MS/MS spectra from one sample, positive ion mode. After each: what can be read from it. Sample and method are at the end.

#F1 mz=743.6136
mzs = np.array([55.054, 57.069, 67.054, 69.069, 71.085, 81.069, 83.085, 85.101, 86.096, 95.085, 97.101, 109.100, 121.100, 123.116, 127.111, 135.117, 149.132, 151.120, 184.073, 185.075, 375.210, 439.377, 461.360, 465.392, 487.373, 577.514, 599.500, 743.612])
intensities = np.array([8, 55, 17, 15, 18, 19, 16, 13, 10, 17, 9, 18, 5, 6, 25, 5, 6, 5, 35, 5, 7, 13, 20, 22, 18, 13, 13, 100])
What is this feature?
Small ions: 127.111 C8H15O+, 123.116 C9H15+, 121.100 C9H13+, 109.100 C8H13+, 97.101 C7H13+, 95.085 C7H11+, 86.096 C5H12N+, 85.101 C6H13+, 83.085 C6H11+, 81.069 C6H9+, 71.085 C5H11+, 69.069 C5H9+, 67.054 C5H7+, 57.069 C4H9+, 55.054 C4H7+. No formula scored well. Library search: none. Elutes at 16.7 min.

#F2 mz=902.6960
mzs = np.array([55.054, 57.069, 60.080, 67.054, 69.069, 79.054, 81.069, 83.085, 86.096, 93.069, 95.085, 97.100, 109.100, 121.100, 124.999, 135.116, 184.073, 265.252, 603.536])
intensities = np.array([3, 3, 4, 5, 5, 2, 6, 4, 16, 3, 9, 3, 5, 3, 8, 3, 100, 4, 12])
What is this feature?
Small ions: 95.085 C7H11+, 86.096 C5H12N+, 81.069 C6H9+, 69.069 C5H9+, 67.054 C5H7+. No formula scored well. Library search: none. Elutes at 16.3 min.

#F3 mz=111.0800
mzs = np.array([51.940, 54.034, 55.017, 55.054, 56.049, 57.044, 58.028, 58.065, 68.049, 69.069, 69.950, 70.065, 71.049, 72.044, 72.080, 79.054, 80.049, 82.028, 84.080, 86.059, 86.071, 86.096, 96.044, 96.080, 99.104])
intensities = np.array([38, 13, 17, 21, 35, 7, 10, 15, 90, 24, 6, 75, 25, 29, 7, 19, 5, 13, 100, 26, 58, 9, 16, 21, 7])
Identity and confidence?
Precursor loses CH4O to 79.054, C2H2O to 69.069, C4H8 to 55.017. Small ions: 80.049 C5H6N+, 79.054 C6H7+, 71.049 C4H7O+, 70.065 C4H8N+, 69.069 C5H9+, 68.049 C4H6N+, 57.044 C2H5N2+, 56.049 C3H6N+, 55.054 C4H7+, 55.017 C3H3O+, 54.034 C3H4N+. Often a marker: 70.065 (proline immonium); isomers are possible. No formula scored well. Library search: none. Elutes at 16.7 min.

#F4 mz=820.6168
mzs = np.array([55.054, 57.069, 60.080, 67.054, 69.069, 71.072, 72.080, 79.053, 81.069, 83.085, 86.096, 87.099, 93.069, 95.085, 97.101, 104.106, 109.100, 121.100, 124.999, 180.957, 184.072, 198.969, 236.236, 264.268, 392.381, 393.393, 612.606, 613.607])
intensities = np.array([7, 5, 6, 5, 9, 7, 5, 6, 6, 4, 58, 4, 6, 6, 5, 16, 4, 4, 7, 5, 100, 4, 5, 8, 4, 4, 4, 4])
ann = ["C4H7+", "C4H9+", "C3H10N+", "C5H7+", "C5H9+", "", "C4H10N+", "C6H7+", "C6H9+", "", "C5H12N+", "", "C7H9+", "C7H11+", "C7H13+", "C5H14NO+", "", "", "C2H6O4P+", "", "C5H15NO4P+", "", "C16H30N+", "C18H34N+", "", "", "", ""]
What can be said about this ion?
Probably PC O-40:6, C48H86NO7P, as [M+H]+. Estimated probability 0.72. Elutes at 17.0 min.

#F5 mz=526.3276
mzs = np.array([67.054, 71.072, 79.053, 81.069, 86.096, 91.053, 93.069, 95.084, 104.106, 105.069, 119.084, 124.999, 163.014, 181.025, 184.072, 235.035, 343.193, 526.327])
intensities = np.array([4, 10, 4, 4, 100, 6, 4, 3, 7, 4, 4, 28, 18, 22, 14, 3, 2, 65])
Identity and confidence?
Ranked ion formulas (unconfirmed): C28H49NO6P+ (95% of fragment height). If right, neutral C28H48NO6P, [M+H]+. Under C28H49NO6P+: peaks explained: 184.072 C5H15NO4P+, 181.025 C5H10O5P+, 163.014 C5H8O4P+, 124.999 C2H6O4P+, 119.084 C9H11+, 104.106 C5H14NO+, 91.053 C7H7+, 86.096 C5H12N+. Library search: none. Elutes at 15.8 min.

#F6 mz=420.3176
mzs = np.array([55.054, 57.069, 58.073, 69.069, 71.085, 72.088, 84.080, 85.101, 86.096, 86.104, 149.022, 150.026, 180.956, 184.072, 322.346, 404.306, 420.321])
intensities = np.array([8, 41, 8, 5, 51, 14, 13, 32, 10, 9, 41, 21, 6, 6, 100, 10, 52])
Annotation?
Small ions: 86.096 C5H12N+, 85.101 C6H13+, 84.080 C5H10N+, 71.085 C5H11+, 69.069 C5H9+, 57.069 C4H9+, 55.054 C4H7+. No formula scored well. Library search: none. Elutes at 16.7 min.

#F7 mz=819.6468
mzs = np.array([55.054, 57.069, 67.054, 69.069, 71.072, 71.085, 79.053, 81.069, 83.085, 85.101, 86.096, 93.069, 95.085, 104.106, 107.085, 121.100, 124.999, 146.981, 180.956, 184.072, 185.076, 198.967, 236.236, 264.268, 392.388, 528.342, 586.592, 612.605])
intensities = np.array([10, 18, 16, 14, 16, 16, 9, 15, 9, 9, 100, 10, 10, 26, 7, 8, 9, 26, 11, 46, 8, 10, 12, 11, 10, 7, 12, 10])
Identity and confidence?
Small ions: 121.100 C9H13+, 107.085 C8H11+, 104.106 C5H14NO+, 95.085 C7H11+, 93.069 C7H9+, 86.096 C5H12N+, 85.101 C6H13+, 83.085 C6H11+, 81.069 C6H9+, 79.053 C6H7+, 71.085 C5H11+, 69.069 C5H9+, 67.054 C5H7+, 57.069 C4H9+, 55.054 C4H7+. Often a marker: 104.106 (choline); isomers are possible. No formula scored well. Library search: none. Elutes at 16.9 min.

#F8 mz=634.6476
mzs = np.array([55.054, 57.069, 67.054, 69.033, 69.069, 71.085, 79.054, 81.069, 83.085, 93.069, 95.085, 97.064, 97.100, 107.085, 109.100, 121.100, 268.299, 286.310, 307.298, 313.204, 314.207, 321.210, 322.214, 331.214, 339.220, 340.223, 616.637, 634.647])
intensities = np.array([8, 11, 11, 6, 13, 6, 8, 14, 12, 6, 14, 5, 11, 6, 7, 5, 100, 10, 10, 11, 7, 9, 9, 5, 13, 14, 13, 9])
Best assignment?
Tentative composition C42H84NO2+. Elutes at 16.7 min.

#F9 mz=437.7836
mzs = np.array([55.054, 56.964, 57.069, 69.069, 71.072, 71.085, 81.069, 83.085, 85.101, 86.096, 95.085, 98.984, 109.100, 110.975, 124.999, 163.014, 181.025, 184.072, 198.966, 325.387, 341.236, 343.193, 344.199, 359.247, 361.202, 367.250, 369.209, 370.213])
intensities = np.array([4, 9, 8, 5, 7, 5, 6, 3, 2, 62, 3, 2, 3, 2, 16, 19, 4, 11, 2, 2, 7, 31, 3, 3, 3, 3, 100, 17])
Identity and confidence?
Small ions: 86.096 C5H12N+, 81.069 C6H9+, 71.085 C5H11+, 69.069 C5H9+, 57.069 C4H9+. No formula scored well. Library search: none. Elutes at 16.2 min.

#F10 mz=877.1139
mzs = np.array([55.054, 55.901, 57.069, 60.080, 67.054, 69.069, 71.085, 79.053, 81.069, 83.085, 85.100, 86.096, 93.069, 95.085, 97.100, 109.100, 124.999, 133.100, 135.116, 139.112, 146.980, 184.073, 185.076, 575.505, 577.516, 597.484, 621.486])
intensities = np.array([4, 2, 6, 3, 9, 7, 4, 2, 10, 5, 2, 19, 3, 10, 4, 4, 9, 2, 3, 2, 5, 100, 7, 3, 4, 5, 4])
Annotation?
Small ions: 95.085 C7H11+, 86.096 C5H12N+, 83.085 C6H11+, 81.069 C6H9+, 69.069 C5H9+, 67.054 C5H7+, 57.069 C4H9+. No formula scored well. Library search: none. Elutes at 16.1 min.

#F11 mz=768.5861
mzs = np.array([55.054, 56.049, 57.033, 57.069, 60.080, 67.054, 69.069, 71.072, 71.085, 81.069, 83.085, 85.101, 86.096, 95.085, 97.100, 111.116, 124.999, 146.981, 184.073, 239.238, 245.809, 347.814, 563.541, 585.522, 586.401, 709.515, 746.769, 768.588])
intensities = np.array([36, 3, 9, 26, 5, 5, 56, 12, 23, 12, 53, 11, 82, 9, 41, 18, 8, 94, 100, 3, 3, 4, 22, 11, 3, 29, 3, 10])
ann = ["C4H7+", "", "C3H5O+", "C4H9+", "C3H10N+", "C5H7+", "C5H9+", "", "C5H11+", "C6H9+", "C6H11+", "C6H13+", "C5H12N+", "C7H11+", "C7H13+", "C8H15+", "C2H6O4P+", "", "C5H15NO4P+", "", "", "", "", "", "", "", "", "C44H83NO7P+ precursor"]
Annotation?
Probably PC O-36:4, C44H82NO7P, as [M+H]+. A better scan would help confirm this. Estimated probability 0.72. Elutes at 16.7 min.

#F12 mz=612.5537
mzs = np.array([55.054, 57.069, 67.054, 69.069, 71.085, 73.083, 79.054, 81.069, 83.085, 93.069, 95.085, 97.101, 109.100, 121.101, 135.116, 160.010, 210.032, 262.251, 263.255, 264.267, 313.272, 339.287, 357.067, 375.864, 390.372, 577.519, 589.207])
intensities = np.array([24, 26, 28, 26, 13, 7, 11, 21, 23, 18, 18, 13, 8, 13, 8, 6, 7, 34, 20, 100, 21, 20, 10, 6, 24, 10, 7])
ann = ["C4H7+", "C4H9+", "C5H7+", "C5H9+", "C5H11+", "", "C6H7+", "C6H9+", "C6H11+", "C7H9+", "C7H11+", "C7H13+", "C8H13+", "C9H13+", "C10H15+", "", "", "C18H32N+", "", "C18H34N+", "C19H37O3+", "C21H39O3+", "", "", "", "", ""]
Annotation?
Tentative composition C37H74NO5+. Class: Glycerolipids. Estimated probability 0.83. Elutes at 16.8 min.

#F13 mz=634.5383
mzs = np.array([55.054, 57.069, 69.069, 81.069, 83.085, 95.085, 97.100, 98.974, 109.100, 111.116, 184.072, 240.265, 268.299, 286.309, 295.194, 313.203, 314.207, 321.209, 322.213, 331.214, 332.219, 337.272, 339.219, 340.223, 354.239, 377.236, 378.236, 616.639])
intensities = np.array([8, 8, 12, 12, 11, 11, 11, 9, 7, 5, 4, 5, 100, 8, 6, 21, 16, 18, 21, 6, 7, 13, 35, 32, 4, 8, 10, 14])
ann = ["C4H7+", "C4H9+", "C5H9+", "C6H9+", "C6H11+", "C7H11+", "C7H13+", "", "C8H13+", "C8H15+", "", "", "C18H38N+", "C18H40NO+", "", "", "", "", "", "", "C20H30NO3+", "C21H37O3+", "", "C19H32O5+•", "", "", "", ""]
Identity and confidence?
Tentative composition C39H72NO5+. Estimated probability 0.87. Elutes at 16.6 min.

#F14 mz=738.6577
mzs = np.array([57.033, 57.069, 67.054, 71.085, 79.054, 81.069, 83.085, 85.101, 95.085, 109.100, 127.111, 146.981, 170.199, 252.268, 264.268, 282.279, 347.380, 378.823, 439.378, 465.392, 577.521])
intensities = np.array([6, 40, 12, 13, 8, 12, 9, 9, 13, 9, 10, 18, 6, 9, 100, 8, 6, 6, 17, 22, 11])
ann = ["C3H5O+", "C4H9+", "C5H7+", "C5H11+", "C6H7+", "C6H9+", "C6H11+", "C6H13+", "C7H11+", "C8H13+", "C8H15O+", "", "", "", "C18H34N+", "", "", "", "", "C29H53O4+", ""]
What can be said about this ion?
Tentative composition C45H88NO6+. Estimated probability 0.51. Elutes at 16.2 min.

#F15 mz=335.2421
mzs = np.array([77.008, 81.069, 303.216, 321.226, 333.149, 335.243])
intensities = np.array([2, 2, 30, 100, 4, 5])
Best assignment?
Ranked ion formulas (unconfirmed): C18H31N4O2+ (66% of fragment height). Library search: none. Elutes at 16.0 min.

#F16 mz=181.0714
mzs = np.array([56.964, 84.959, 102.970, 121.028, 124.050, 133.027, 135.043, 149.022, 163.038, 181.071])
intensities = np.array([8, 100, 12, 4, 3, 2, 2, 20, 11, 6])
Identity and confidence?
Tentative composition C7H9N4O2+. This spectrum alone may not be enough to confirm it. Some main peaks are unassigned, so the spectrum may be mixed. Elutes at 16.9 min.

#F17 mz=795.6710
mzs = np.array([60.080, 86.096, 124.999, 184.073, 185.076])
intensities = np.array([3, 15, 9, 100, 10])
ann = ["", "C5H12N+", "C2H6O4P+", "C5H15NO4P+", ""]
What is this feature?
Tentatively the lipid SM 42:2;O2 (C47H93N2O6P, [M+H-H2O]+). This ion alone may not settle the call. Estimated probability 0.55. Elutes at 17.1 min.

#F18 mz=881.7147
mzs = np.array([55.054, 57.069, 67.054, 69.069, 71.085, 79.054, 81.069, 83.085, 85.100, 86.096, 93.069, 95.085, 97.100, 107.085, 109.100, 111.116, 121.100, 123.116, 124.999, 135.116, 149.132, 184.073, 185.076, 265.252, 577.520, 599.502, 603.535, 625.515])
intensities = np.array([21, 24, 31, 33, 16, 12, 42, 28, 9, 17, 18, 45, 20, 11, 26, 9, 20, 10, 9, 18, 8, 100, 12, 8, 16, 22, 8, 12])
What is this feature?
Small ions: 149.132 C11H17+, 135.116 C10H15+, 123.116 C9H15+, 121.100 C9H13+, 111.116 C8H15+, 109.100 C8H13+, 107.085 C8H11+, 97.100 C7H13+, 95.085 C7H11+, 93.069 C7H9+, 86.096 C5H12N+, 85.100 C6H13+, 83.085 C6H11+, 81.069 C6H9+, 79.054 C6H7+, 71.085 C5H11+, 69.069 C5H9+, 67.054 C5H7+, 57.069 C4H9+, 55.054 C4H7+. No formula scored well. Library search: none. Elutes at 16.3 min.

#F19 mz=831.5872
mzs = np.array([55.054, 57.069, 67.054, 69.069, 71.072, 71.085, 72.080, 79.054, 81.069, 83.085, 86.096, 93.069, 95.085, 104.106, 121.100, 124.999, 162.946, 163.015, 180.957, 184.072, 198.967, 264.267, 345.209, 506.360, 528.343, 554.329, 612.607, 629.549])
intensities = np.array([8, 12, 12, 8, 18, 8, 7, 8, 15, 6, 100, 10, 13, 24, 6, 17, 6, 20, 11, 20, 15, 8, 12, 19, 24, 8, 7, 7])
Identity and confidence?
Small ions: 121.100 C9H13+, 104.106 C5H14NO+, 95.085 C7H11+, 93.069 C7H9+, 86.096 C5H12N+, 83.085 C6H11+, 81.069 C6H9+, 79.054 C6H7+, 72.080 C4H10N+, 71.085 C5H11+, 69.069 C5H9+, 67.054 C5H7+, 57.069 C4H9+, 55.054 C4H7+. Often a marker: 104.106 (choline); isomers are possible. No formula scored well. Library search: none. Elutes at 16.9 min.

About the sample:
Instrument: Orbitrap Fusion Lumos
Method: C18 HSS T3, positive mode
Run type: blank
Title: RM 8231 Frozen Human Plasma Suite for Metabolomics (Fusion Lumos)
Keywords: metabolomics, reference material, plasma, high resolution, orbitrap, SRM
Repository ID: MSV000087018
